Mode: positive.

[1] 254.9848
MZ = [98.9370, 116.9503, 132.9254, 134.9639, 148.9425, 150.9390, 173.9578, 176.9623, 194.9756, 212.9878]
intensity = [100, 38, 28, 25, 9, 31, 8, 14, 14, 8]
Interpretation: Likely inorganic or metal-containing ion. Elutes at 10.0 min.

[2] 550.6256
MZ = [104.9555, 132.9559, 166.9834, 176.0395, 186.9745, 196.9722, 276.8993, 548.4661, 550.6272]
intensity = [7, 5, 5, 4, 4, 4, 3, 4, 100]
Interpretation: Likely inorganic or metal-containing ion. Elutes at 8.9 min.

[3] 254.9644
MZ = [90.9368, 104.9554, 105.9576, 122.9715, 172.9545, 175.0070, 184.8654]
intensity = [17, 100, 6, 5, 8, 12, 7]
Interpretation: Likely inorganic or metal-containing ion. Elutes at 7.3 min.

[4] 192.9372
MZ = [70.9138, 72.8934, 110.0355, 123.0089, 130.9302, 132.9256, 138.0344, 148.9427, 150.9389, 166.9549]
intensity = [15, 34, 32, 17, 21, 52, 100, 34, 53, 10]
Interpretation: Likely inorganic or metal-containing ion. Elutes at 9.6 min.

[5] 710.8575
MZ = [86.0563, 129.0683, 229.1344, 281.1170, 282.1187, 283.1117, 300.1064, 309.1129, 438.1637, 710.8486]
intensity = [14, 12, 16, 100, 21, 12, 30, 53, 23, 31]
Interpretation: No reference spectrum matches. No confident formula. Elutes at 4.0 min.

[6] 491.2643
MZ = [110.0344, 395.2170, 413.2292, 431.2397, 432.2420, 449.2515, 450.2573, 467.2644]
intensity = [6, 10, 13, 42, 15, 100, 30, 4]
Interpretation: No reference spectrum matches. No confident formula. Precursor loses C2H2O to 449.2515. By mass alone: 110.0344 C4H4N3O+. Elutes at 4.2 min.

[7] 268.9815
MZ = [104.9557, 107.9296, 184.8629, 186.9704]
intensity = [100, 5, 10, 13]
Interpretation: Likely inorganic or metal-containing ion. Elutes at 7.7 min.

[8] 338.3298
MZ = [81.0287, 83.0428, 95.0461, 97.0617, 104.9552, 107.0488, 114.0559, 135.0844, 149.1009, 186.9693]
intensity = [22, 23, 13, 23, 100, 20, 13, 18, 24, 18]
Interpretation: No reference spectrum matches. No confident formula. Elutes at 6.8 min.

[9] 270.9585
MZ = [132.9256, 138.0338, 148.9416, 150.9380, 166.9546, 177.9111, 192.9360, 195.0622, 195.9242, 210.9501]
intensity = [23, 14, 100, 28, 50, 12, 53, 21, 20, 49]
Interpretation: Likely inorganic or metal-containing ion. Elutes at 9.9 min.

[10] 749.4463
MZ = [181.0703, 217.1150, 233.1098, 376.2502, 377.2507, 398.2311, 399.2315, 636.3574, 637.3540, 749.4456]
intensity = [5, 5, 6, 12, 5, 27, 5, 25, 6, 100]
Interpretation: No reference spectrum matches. No confident formula. Elutes at 4.4 min.

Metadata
Source: Paenibacillus
MS platform: impact HD
Treatment: coffee extract
Medium: BHI
Time: 96 h
Material: bacterial culture extract
Dataset: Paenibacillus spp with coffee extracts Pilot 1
